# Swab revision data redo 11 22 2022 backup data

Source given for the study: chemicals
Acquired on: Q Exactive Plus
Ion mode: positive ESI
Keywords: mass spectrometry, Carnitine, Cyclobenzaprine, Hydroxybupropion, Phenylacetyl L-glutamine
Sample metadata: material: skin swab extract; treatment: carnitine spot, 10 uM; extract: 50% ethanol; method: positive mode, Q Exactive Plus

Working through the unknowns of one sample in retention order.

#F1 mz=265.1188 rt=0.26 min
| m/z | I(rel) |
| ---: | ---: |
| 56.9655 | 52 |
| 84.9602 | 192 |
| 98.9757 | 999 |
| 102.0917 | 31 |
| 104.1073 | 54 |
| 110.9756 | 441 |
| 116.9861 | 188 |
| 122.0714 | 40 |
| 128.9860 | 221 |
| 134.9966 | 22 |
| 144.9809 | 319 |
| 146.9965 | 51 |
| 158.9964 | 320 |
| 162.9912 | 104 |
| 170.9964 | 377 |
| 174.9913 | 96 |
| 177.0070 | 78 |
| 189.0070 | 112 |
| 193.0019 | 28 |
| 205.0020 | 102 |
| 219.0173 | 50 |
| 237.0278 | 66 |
Reads as calcium adduct ion (CaC7H21N4O4+). (p = 0.87)

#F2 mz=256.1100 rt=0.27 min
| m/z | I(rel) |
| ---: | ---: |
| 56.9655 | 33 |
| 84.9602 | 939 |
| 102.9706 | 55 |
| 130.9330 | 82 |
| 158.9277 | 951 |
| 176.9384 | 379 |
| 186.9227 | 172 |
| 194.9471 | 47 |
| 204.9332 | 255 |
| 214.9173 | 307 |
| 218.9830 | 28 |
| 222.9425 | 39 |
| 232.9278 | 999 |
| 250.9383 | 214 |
Reads as inorganic or metal-containing ion. (p = 0.80)

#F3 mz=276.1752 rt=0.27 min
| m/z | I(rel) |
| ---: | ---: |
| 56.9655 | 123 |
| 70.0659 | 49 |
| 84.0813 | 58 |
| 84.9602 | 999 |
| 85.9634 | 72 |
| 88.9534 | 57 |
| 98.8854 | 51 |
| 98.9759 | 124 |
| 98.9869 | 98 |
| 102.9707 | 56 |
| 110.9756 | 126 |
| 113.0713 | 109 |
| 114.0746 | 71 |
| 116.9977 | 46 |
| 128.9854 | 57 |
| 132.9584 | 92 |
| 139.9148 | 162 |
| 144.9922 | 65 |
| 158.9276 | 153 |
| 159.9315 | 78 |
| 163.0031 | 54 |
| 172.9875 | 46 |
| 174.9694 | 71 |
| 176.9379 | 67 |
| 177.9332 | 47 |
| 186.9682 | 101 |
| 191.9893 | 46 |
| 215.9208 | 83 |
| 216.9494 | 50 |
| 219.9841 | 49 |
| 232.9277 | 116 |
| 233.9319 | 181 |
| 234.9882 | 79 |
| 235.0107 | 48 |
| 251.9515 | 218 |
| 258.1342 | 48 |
Reads as inorganic or metal-containing ion. A better scan would help confirm this. (p = 0.78)
